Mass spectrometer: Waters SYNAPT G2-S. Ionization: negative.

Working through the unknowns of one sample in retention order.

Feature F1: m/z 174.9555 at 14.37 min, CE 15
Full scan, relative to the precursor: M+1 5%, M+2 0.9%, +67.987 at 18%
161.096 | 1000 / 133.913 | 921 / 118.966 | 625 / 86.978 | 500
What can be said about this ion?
Reads as inorganic or metal-containing ion. A better scan would help confirm this.

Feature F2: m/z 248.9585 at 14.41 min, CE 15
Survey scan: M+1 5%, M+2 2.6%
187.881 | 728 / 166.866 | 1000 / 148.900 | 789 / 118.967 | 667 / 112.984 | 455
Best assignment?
Reads as inorganic or metal-containing ion. A better scan would help confirm this.

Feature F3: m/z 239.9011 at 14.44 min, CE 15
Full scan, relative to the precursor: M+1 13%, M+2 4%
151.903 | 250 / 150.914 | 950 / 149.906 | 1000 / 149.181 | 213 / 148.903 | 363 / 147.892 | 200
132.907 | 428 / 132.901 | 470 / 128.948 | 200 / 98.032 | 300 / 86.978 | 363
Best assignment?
Reads as inorganic or metal-containing ion.

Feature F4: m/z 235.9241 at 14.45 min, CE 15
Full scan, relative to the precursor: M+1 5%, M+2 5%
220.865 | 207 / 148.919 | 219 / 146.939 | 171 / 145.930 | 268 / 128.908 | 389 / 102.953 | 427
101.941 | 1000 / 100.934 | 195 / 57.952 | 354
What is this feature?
Reads as inorganic or metal-containing ion.

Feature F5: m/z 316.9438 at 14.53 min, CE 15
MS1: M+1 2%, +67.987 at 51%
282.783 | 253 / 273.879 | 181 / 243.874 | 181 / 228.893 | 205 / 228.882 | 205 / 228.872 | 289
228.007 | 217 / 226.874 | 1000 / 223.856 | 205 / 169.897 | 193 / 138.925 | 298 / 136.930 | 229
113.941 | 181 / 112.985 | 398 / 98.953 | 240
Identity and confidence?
Reads as inorganic or metal-containing ion. A better scan would help confirm this.

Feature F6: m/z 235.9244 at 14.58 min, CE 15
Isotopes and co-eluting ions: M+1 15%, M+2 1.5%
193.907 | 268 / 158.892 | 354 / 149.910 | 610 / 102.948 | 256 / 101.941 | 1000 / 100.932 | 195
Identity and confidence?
Reads as inorganic or metal-containing ion. A better scan would help confirm this.

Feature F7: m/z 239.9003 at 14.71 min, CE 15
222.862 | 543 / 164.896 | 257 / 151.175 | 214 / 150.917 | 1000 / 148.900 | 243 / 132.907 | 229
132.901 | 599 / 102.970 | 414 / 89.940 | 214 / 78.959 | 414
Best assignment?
Reads as inorganic or metal-containing ion. A better scan would help confirm this.

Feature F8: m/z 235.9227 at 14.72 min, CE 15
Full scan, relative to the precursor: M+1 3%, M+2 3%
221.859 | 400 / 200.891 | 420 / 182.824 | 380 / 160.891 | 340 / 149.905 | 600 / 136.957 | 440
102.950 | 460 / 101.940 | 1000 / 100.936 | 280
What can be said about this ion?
Reads as inorganic or metal-containing ion. A better scan would help confirm this.

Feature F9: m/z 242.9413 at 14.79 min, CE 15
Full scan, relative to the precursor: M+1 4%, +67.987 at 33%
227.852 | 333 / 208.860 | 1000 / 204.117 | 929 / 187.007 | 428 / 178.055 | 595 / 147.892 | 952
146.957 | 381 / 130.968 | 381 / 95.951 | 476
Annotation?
Reads as inorganic or metal-containing ion. A better scan would help confirm this.

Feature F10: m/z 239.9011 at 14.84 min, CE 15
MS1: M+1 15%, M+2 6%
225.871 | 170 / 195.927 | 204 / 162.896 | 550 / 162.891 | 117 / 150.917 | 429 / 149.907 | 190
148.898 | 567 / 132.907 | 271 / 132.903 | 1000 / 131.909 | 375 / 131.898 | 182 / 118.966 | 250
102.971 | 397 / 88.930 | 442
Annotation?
Reads as inorganic or metal-containing ion. A better scan would help confirm this.

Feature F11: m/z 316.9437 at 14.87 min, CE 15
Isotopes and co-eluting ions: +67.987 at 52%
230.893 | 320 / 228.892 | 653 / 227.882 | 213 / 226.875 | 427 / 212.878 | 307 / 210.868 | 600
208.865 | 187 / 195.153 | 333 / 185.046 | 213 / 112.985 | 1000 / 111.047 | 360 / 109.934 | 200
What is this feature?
Reads as inorganic or metal-containing ion. A better scan would help confirm this.

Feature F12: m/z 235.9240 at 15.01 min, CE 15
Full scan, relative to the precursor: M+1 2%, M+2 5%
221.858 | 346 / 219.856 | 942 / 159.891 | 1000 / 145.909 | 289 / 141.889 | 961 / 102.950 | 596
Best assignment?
Reads as inorganic or metal-containing ion. A better scan would help confirm this.
